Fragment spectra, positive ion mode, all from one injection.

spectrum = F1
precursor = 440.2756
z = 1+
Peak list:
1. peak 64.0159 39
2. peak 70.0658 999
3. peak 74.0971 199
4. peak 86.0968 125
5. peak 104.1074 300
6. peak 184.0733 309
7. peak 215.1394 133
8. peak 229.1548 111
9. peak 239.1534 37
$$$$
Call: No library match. Formula: undetermined. Fragments with one fitting formula: 104.1074 C5H14NO+, 86.0968 C5H12N+. Possible markers: 104.1074 (choline). RT 244 s.

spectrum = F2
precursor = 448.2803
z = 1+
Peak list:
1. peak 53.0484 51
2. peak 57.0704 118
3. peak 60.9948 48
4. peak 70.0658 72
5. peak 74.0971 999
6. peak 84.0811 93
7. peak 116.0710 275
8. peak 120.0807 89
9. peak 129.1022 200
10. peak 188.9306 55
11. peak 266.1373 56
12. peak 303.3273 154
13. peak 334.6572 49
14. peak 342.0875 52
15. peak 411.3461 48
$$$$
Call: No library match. Formula: undetermined. Fragments with one fitting formula: 129.1022 C6H13N2O+, 120.0807 C8H10N+, 116.0710 C5H10NO2+, 84.0811 C5H10N+, 74.0971 C4H12N+, 57.0704 C4H9+. RT 233 s.

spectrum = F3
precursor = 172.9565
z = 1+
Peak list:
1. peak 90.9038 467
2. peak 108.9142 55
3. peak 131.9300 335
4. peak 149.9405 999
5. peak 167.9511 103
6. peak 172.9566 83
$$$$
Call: Reads as inorganic or metal-containing ion. Estimated probability 0.80. RT 247 s.

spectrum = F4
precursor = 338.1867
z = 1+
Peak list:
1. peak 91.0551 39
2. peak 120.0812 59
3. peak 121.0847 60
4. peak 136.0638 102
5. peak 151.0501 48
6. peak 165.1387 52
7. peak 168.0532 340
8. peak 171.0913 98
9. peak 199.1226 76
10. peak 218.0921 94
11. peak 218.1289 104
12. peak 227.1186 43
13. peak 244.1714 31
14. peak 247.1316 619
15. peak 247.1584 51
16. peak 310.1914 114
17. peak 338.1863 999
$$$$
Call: Tentative composition C20H24N3O2+. Estimated probability 0.85. RT 236 s.
Fragment ions: 91.0551 C7H7+ | 120.0812 C8H10N+ | 136.0638 C7H8N2O+• | 151.0501 C7H7N2O2+ | 165.1387 C10H17N2+ | 171.0913 C11H11N2+ | 199.1226 C13H15N2+ | 218.0921 C11H12N3O2+ | 218.1289 C12H16N3O+ | 227.1186 C14H15N2O+ | 247.1316 C13H17N3O2+• | 310.1914 C19H24N3O+ | 338.1863 C20H24N3O2+ (precursor)

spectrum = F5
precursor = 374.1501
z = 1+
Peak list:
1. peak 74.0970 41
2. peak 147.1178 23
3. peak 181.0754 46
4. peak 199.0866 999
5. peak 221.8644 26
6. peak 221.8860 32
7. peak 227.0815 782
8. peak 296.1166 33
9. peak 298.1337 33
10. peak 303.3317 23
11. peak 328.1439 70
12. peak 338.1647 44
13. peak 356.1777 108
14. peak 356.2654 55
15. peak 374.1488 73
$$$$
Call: Likely Cc1nc(C(=O)NC(Cc2ccccc2)C(=O)O)cc2c1[nH]c1ccccc12 (C22H19N3O3, [M+H]+). Estimated probability 0.72. RT 230 s.
Fragment ions: 181.0754 C12H9N2+ | 199.0866 C12H11N2O+ | 227.0815 C13H11N2O2+ | 374.1488 C22H20N3O3+ (precursor)
Ranked candidates for C22H19N3O3 [M+H]+: Cc1nc(C(=O)NC(Cc2ccccc2)C(=O)O)cc2c1[nH]c1ccccc12 (0.72) | something else (0.28)

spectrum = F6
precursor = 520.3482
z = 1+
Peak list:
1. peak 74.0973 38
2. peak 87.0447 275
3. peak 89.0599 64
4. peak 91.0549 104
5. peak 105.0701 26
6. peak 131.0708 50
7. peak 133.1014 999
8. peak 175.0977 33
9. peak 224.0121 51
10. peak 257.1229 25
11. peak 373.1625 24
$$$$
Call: Tentative composition C26H50NO9+. Estimated probability 0.68. RT 247 s.
Fragment ions: 87.0447 C4H7O2+ | 89.0599 C4H9O2+ | 91.0549 C7H7+ | 131.0708 C6H11O3+ | 133.1014 C10H13+

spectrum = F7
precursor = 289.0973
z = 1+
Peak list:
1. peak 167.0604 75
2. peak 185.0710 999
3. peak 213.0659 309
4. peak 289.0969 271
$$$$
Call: Tentatively Eudistomin y1, O=C(c1ccc(O)cc1)c1nccc2c1[nH]c1ccccc12 (C18H12N2O2, [M+H]+). Estimated probability 0.54. RT 231 s.
Fragment ions: 167.0604 C11H7N2+ | 185.0710 C11H9N2O+ | 213.0659 C12H9N2O2+ | 289.0969 C18H13N2O2+ (precursor)
Ranked candidates for C18H12N2O2 [M+H]+: Eudistomin y1, O=C(c1ccc(O)cc1)c1nccc2c1[nH]c1ccccc12 (0.54) | something else (0.46)

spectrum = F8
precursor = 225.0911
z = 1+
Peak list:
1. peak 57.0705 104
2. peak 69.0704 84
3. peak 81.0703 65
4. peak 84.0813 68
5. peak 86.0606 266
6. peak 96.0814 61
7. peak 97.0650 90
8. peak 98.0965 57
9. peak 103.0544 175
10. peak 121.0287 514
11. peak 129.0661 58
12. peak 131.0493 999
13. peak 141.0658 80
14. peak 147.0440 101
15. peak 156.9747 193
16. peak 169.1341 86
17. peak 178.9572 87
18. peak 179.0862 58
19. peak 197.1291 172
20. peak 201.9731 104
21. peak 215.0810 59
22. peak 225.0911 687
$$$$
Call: Tentatively 4'-Hydroxychalcone, O=C(C=Cc1ccccc1)c1ccc(O)cc1 (C15H12O2, [M+H]+). Likely class: Linear 1,3-diarylpropanoids. Estimated probability 0.65. RT 230 s.
Fragment ions: 103.0544 C8H7+ | 121.0287 C7H5O2+ | 131.0493 C9H7O+ | 147.0440 C9H7O2+ | 179.0862 C14H11+ | 225.0911 C15H13O2+ (precursor)
Ranked candidates for C15H12O2 [M+H]+: 4'-Hydroxychalcone, O=C(C=Cc1ccccc1)c1ccc(O)cc1 (0.65) | something else (0.35)

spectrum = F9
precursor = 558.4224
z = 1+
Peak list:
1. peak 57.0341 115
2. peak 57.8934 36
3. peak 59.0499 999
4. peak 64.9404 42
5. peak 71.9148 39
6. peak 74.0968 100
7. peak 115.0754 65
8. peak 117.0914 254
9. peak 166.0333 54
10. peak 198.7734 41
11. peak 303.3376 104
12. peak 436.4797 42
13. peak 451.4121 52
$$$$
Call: Likely PPG (9), CC(O)COC(C)COC(C)COC(C)COC(C)COC(C)COC(C)COC(C)COC(C)CO (C27H56O10, [M+NH4]+). Likely class: Organooxygen compounds. Estimated probability 0.83. RT 232 s.
Fragment ions: 57.0341 C3H5O+ | 59.0499 C3H7O+ | 115.0754 C6H11O2+ | 117.0914 C6H13O2+
Ranked candidates for C27H56O10 [M+NH4]+: PPG (9), CC(O)COC(C)COC(C)COC(C)COC(C)COC(C)COC(C)COC(C)COC(C)CO (0.83) | something else (0.17)

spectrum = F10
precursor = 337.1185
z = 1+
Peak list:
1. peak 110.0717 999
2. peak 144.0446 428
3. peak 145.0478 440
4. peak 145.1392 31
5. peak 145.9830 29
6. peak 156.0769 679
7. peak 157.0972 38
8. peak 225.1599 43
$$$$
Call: Tentative composition C19H17N2O4+. Another ion of the same compound would help confirm this. RT 228 s.

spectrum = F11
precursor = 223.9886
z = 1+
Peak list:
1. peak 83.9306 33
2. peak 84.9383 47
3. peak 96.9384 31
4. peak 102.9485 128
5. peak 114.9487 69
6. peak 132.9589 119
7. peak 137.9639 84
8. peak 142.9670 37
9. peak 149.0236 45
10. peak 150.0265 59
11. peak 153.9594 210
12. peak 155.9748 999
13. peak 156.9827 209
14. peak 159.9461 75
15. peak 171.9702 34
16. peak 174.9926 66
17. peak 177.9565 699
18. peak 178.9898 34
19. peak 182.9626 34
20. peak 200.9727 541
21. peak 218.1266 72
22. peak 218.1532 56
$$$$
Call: Reads as inorganic or metal-containing ion. Estimated probability 0.80. RT 245 s.

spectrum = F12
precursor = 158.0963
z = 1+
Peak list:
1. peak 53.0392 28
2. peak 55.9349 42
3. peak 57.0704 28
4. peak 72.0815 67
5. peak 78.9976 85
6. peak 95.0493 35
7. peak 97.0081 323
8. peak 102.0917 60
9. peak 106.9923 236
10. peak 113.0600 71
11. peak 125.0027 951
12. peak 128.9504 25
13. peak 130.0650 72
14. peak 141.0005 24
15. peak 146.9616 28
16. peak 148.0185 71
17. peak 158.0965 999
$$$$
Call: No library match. Formula: undetermined. Fragments with one fitting formula: 130.0650 C9H8N+. RT 230 s.

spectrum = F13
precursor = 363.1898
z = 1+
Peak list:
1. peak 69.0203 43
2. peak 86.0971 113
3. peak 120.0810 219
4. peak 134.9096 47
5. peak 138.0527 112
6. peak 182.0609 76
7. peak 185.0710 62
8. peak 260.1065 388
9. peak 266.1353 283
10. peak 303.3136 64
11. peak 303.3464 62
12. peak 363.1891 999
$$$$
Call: Ion formula C17H28N2NaO5+; adduct and structure open. A better scan would help confirm this. RT 227 s.

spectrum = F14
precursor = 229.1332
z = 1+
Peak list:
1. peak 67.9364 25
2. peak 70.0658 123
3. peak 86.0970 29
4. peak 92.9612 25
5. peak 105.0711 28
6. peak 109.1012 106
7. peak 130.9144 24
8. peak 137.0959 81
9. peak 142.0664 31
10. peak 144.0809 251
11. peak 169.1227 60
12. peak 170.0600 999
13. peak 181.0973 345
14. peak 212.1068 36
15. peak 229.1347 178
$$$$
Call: Ion C14H17N2O+, likely [M+H]+ of C14H16N2O; structure open. Estimated probability 0.89. RT 242 s.
Fragment ions: 70.0658 C4H8N+ | 109.1012 C8H13+ | 137.0959 C9H13O+ | 144.0809 C10H10N+ | 170.0600 C11H8NO+ | 229.1347 C14H17N2O+ (precursor)
Ranked candidates for C14H16N2O [M+H]+: 3-(1H-indol-3-yl)-N-propan-2-ylprop-2-enamide, CC(C)NC(=O)C=Cc1c[nH]c2ccccc12 (0.08) | CCCNC(=O)C=Cc1c[nH]c2ccccc12 (in silico) (0.05) | something else (0.87)

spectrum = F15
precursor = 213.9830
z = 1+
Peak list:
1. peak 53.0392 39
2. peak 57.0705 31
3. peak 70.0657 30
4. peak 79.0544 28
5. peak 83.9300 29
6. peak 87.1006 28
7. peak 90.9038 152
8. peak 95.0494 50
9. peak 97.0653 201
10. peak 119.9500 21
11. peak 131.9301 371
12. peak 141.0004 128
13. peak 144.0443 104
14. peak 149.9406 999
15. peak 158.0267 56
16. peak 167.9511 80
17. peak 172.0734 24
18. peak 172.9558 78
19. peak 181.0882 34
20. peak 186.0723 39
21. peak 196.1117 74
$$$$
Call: Reads as inorganic or metal-containing ion. A better scan would help confirm this. Estimated probability 0.78. RT 247 s.

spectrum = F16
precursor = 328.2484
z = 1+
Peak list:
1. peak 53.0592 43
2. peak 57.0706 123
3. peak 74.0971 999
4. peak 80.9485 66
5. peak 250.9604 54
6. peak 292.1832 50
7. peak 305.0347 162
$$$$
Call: Tentative composition C18H34NO4+. Estimated probability 0.87. RT 232 s.
Fragment ions: 57.0706 C4H9+ | 74.0971 C4H12N+

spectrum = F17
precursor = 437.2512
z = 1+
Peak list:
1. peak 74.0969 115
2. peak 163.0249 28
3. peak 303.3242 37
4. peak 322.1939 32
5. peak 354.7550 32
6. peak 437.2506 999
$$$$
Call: Tentative composition C22H38NaO7+. Another ion of the same compound would help confirm this. RT 245 s.

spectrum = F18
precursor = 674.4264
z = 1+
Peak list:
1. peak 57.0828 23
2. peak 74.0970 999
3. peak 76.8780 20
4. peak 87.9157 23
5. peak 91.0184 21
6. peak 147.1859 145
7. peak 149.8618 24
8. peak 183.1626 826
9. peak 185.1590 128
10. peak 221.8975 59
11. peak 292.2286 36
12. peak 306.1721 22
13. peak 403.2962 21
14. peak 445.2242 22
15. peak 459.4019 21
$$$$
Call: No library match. Candidate ion formulas, none certain: C38H60NO9+ (score 0.44, explains 53%). Fragments with one fitting formula: 74.0970 C4H12N+. RT 225 s.

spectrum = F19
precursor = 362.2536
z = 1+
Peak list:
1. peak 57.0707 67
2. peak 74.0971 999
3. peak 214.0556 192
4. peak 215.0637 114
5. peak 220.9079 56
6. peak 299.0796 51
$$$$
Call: Tentative composition C18H36NO6+. Estimated probability 0.63. RT 238 s.
Fragment ions: 57.0707 C4H9+ | 74.0971 C4H12N+

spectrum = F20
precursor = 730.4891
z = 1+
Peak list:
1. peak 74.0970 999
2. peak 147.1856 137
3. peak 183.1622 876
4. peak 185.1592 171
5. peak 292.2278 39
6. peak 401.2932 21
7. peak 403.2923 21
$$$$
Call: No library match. Candidate ion formulas, none certain: C42H68NO9+ (score 0.54, explains 66%). The first would be C42H67NO9 as [M+H]+. Fragments with one fitting formula: 74.0970 C4H12N+. RT 242 s.

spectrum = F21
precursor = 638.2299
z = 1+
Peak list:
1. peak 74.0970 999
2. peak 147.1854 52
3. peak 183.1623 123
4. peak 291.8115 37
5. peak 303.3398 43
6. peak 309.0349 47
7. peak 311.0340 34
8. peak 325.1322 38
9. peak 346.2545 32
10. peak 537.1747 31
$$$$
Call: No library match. Candidate ion formulas, none certain: C26H40NO17+ (score 0.77, explains 73%). Fragments with one fitting formula: 74.0970 C4H12N+. RT 238 s.

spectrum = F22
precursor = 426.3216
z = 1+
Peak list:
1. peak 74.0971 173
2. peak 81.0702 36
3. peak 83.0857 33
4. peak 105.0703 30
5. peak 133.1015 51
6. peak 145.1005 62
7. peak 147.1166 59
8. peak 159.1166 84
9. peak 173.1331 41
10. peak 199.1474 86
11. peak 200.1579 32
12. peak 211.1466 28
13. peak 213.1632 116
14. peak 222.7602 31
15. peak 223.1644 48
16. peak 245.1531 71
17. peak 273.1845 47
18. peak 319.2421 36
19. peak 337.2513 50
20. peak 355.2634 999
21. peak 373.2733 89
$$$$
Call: Tentatively cholic acid, CC(CCC(=O)O)C1CCC2C3C(O)CC4CC(O)CCC4(C)C3CC(O)C12C (C24H40O5, [M+NH4]+). Likely class: Steroids and steroid derivatives. Estimated probability 0.61. RT 239 s.
Fragment ions: 133.1015 C10H13+ | 145.1005 C11H13+ | 147.1166 C11H15+ | 159.1166 C12H15+ | 173.1331 C13H17+ | 213.1632 C16H21+ | 355.2634 C24H35O2+
Ranked candidates for C24H40O5 [M+NH4]+: cholic acid, CC(CCC(=O)O)C1CCC2C3C(O)CC4CC(O)CCC4(C)C3CC(O)C12C (0.61) | avicholic acid, CC(CCC(=O)O)C1C(O)CC2C3C(O)CC4CC(O)CCC4(C)C3CCC21C (0.04) | something else (0.35)

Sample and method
Organism: Bacillus subtilis
Sample: treatment: sulfamethoxazole
Dataset: ChemProp2-Xenobiotic Metabolism
Repository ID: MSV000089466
